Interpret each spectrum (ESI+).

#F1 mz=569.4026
high [over 50%]	569.4026 [C30H58NaO8+ (precursor)]
mid [10 to 50%]	89.0598,133.0860
low [up to 10%]	57.0704 [C4H9+],69.0702 [C5H9+],71.0858 [C5H11+],73.0287 [C3H5O2+],73.0650 [C4H9O+],80.0546,83.0856 [C6H11+],85.1013 [C6H13+],87.0441 [C4H7O2+],97.1012 [C7H13+],102.0676,117.0909 [C6H13O2+],124.0805,177.1123,447.3481 [C28H47O4+]
Result: Tentative composition C30H58NaO8+. This ion alone may not settle the call. Estimated probability 0.71. Observed at 8.2 min.

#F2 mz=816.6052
high [over 50%]	297.2783 [C19H37O2+]
mid [10 to 50%]	89.0598 [C4H9O2+],133.0860
low [up to 10%]	57.0704 [C4H9+],59.0496 [C3H7O+],67.0545,71.0858 [C5H11+],81.0701 [C6H9+],85.1013,87.0442 [C4H7O2+],93.0699,95.0855 [C7H11+],109.1012,117.0910,121.1012,177.1122 [C8H17O4+],298.2813,447.3468
Result: Ion C41H86NO14+, likely [M+NH4]+ of C41H82O14; structure open. Estimated probability 0.84. Observed at 8.2 min.
Structure candidates for C41H82O14 [M+NH4]+, most likely first: CCCCCCCCCCCCCCCCC(=O)OCCOCCOCCOCCOCCOCCOCCOCCOCCOCCOCCOCCO (in silico) 0.13; something else 0.87

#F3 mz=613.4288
high [over 50%]	613.4289 [C32H62NaO9+ (precursor)]
mid [10 to 50%]	89.0597
low [up to 10%]	57.0703 [C4H9+],69.0702 [C5H9+],71.0858 [C5H11+],73.0287 [C3H5O2+],73.0651 [C4H9O+],80.0546,83.0856 [C6H11+],85.1013 [C6H13+],87.0441 [C4H7O2+],102.0676,117.0908 [C6H13O2+],124.0806,133.0859,177.1122,331.1724 [C14H28NaO7+]
Result: Tentative composition C32H62NaO9+. This ion alone may not settle the call. Estimated probability 0.65. Observed at 8.1 min.

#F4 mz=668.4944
high [over 50%]	171.1380 [C10H19O2+],199.1692 [C12H23O2+]
mid [10 to 50%]	59.0496 [C3H7O+],143.1067 [C8H15O2+],227.2007 [C14H27O2+]
low [up to 10%]	57.0703 [C4H9+],71.0858,81.0312,89.0597 [C4H9O2+],117.0910 [C6H13O2+],133.0859,172.1413,200.1726
Result: [M+NH4]+ of C34H66O11; best candidate, uncertain: CCCCCCCCCC(=O)OCCOCCOCCOCCOCCOCCOCCOCCOC(=O)CCCCCCC. Estimated probability 0.52. Observed at 8.1 min.
Structure candidates for C34H66O11 [M+NH4]+, most likely first: CCCCCCCCCC(=O)OCCOCCOCCOCCOCCOCCOCCOCCOC(=O)CCCCCCC 0.52; CCCCCCCCCC(=O)OCCOCCOCCOCCOCCOCCOCCOCCOC(=O)C(CC)CCCC 0.18; something else 0.30

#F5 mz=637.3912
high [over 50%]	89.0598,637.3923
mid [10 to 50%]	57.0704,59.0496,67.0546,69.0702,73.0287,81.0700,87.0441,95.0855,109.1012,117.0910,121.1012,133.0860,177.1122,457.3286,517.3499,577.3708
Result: Neutral losses: C2H4O2 to 577.3708, C6H12O6 to 457.3286. Fragments with one fitting formula: 121.1012 C9H13+, 117.0910 C6H13O2+, 109.1012 C8H13+, 95.0855 C7H11+, 89.0598 C4H9O2+, 87.0441 C4H7O2+, 81.0700 C6H9+, 73.0287 C3H5O2+, 69.0702 C5H9+, 67.0546 C5H7+, 59.0496 C3H7O+, 57.0704 C4H9+. Candidate ion formulas, none certain: C30H57N2O12+ 0.09. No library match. Observed at 8.1 min.

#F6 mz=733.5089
high [over 50%]	89.0598 [C4H9O2+],311.2940 [C20H39O2+]
mid [10 to 50%]	57.0704 [C4H9+],59.0497 [C3H7O+],71.0859 [C5H11+],73.0287 [C3H5O2+],81.0701 [C6H9+],87.0442 [C4H7O2+],95.0855 [C7H11+],133.0860,177.1126 [C8H17O4+],312.2971,733.5109 [C37H74NaO12+ (precursor)]
low [up to 10%]	67.0546 [C5H7+],73.0651 [C4H9O+],85.1013 [C6H13+],93.0700 [C7H9+],447.3475
Result: Tentative composition C37H74NaO12+. This ion alone may not settle the call. Estimated probability 0.64. Observed at 8.2 min.

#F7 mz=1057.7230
high [over 50%]	89.0597 [C4H9O2+],133.0857
mid [10 to 50%]	67.0545 [C5H7+],79.0543 [C6H7+],81.0700 [C6H9+],87.0442 [C4H7O2+],91.0544 [C7H7+],93.0696 [C7H9+],95.0855 [C7H11+],105.0699 [C8H9+],107.0857 [C8H11+],117.0698 [C9H9+],119.0856 [C9H11+],129.0699 [C10H9+],131.0856 [C10H11+],133.1015,143.0855 [C11H11+],145.1013 [C11H13+]
Result: [M+Na]+ of C52H106O19; a weak lead is CCCCCCCCCCCCCCCCOCCOCCOCCOCCOCCOCCOCCOCCOCCOCCOCCOCCOCCOCCOCCOCCOCCOCCO or something close to it. Class: Organooxygen compounds. This ion alone may not settle the call. Estimated probability 0.59. Observed at 8.1 min.

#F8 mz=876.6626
high [over 50%]	89.0597 [C4H9O2+],133.0859
mid [10 to 50%]	57.0703 [C4H9+],67.0545 [C5H7+],71.0858 [C5H11+],81.0700 [C6H9+],85.1013 [C6H13+],87.0441 [C4H7O2+],91.0541 [C7H7+],95.0855 [C7H11+],177.1122 [C8H17O4+]
low [up to 10%]	73.0286 [C3H5O2+],73.0651 [C4H9O+],79.0545 [C6H7+],93.0700 [C7H9+],107.0856 [C8H11+],117.0909 [C6H13O2+],131.0854 [C10H11+]
Result: [M+NH4]+ of C44H90O15; a weak lead is CCCCCCCCCCCCCCCCOCCOCCOCCOCCOCCOCCOCCOCCOCCOCCOCCOCCOCCOCCO or something close to it. Estimated probability 0.55. Observed at 8.2 min.
Structure candidates for C44H90O15 [M+NH4]+, most likely first: CCCCCCCCCCCCCCCCOCCOCCOCCOCCOCCOCCOCCOCCOCCOCCOCCOCCOCCOCCO 0.55; something else 0.45

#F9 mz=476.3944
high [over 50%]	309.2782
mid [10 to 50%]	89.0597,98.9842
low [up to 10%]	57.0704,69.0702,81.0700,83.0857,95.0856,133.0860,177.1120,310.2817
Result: Ion C26H54NO6+, likely [M+NH4]+ of C26H50O6; structure open. Much of the strong signal is not assigned to this ion. Observed at 8.2 min.

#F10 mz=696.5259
high [over 50%]	309.2782 [C20H37O2+]
mid [10 to 50%]	89.0597 [C4H9O2+],133.0859
low [up to 10%]	69.0702,81.0700,83.0856,95.0855,177.1121,310.2814
Result: [M+NH4]+ of C36H70O11; a weak lead is CCCCCCCCC=CCCCCCCCC(=O)OCCOCCOCCOCCOCCOCCOCCOCCOCCO or something close to it. Class: Fatty Acyls. Estimated probability 0.65. Observed at 8.1 min.
Structure candidates for C36H70O11 [M+NH4]+, most likely first: CCCCCCCCC=CCCCCCCCC(=O)OCCOCCOCCOCCOCCOCCOCCOCCOCCO 0.65; something else 0.35

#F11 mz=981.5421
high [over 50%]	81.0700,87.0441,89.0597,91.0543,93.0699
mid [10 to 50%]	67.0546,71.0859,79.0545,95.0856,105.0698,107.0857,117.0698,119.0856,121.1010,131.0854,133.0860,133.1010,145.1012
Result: Fragments with one fitting formula: 145.1012 C11H13+, 131.0854 C10H11+, 121.1010 C9H13+, 119.0856 C9H11+, 117.0698 C9H9+, 107.0857 C8H11+, 105.0698 C8H9+, 95.0856 C7H11+, 93.0699 C7H9+, 91.0543 C7H7+, 89.0597 C4H9O2+, 87.0441 C4H7O2+, 81.0700 C6H9+, 79.0545 C6H7+, 71.0859 C5H11+, 67.0546 C5H7+. No confident formula. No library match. Observed at 8.1 min.

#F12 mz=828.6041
high [over 50%]	309.2782 [C20H37O2+]
mid [10 to 50%]	89.0597 [C4H9O2+],133.0859
low [up to 10%]	67.0546,69.0702,81.0700,83.0857,87.0441 [C4H7O2+],95.0855,97.1012,109.1012,177.1122 [C8H17O4+],310.2815,353.3054
Result: [M+NH4]+ of C42H82O14; a weak lead is CCCCCCCCC=CCCCCCCCC(=O)OCCOCCOCCOCCOCCOCCOCCOCCOCCOCCOCCOCCO or something close to it. Estimated probability 0.69. Observed at 8.0 min.
Structure candidates for C42H82O14 [M+NH4]+, most likely first: CCCCCCCCC=CCCCCCCCC(=O)OCCOCCOCCOCCOCCOCCOCCOCCOCCOCCOCCOCCO 0.69; something else 0.31

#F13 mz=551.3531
high [over 50%]	142.9386,551.3554 [C29H52NaO8+ (precursor)]
mid [10 to 50%]	57.0704 [C4H9+],81.0701 [C6H9+],89.0598,95.0856 [C7H11+],133.0859,227.2007 [C14H27O2+],431.3130 [C25H44NaO4+],491.3343 [C27H48NaO6+]
low [up to 10%]	67.0546 [C5H7+],69.0702 [C5H9+],71.0858 [C5H11+],83.0856 [C6H11+],85.1013 [C6H13+],97.1011 [C7H13+],109.1012 [C8H13+],371.2927 [C23H40NaO2+]
Result: Ion C29H52NaO8+, likely [M+Na]+ of C29H52O8; structure open. Estimated probability 0.93. Observed at 8.1 min.

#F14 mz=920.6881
high [over 50%]	89.0598 [C4H9O2+]
mid [10 to 50%]	57.0704 [C4H9+],67.0546 [C5H7+],71.0858 [C5H11+],73.0651 [C4H9O+],79.0544 [C6H7+],81.0701 [C6H9+],85.1013 [C6H13+],87.0441 [C4H7O2+],91.0543 [C7H7+],93.0699 [C7H9+],95.0856 [C7H11+],117.0912 [C6H13O2+],133.0860,177.1121 [C8H17O4+]
low [up to 10%]	107.0854 [C8H11+],119.0857 [C9H11+],121.1010 [C9H13+]
Result: [M+NH4]+ of C46H94O16; a weak lead is CCCCCCCCCCCCCCCCOCCOCCOCCOCCOCCOCCOCCOCCOCCOCCOCCOCCOCCOCCOCCO or something close to it. This scan alone may not settle the call. Estimated probability 0.51. Observed at 8.2 min.
Structure candidates for C46H94O16 [M+NH4]+, most likely first: CCCCCCCCCCCCCCCCOCCOCCOCCOCCOCCOCCOCCOCCOCCOCCOCCOCCOCCOCCOCCO 0.30; something else 0.70

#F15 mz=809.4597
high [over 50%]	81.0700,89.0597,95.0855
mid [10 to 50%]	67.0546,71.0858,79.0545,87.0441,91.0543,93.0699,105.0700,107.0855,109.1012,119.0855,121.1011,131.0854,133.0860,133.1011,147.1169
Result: Fragments with one fitting formula: 147.1169 C11H15+, 131.0854 C10H11+, 121.1011 C9H13+, 119.0855 C9H11+, 109.1012 C8H13+, 107.0855 C8H11+, 105.0700 C8H9+, 95.0855 C7H11+, 93.0699 C7H9+, 91.0543 C7H7+, 89.0597 C4H9O2+, 87.0441 C4H7O2+, 81.0700 C6H9+, 79.0545 C6H7+, 71.0858 C5H11+, 67.0546 C5H7+. No confident formula. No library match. Observed at 8.0 min.

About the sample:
Species: Homo sapiens
Mass spectrometer: Q Exactive
Study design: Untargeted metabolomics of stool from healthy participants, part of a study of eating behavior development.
Method: C18 RP-UHPLC, Q Exactive, positive mode
Material: stool
Extract: ethanol-water (9:1)
Clinical group: healthy
Project: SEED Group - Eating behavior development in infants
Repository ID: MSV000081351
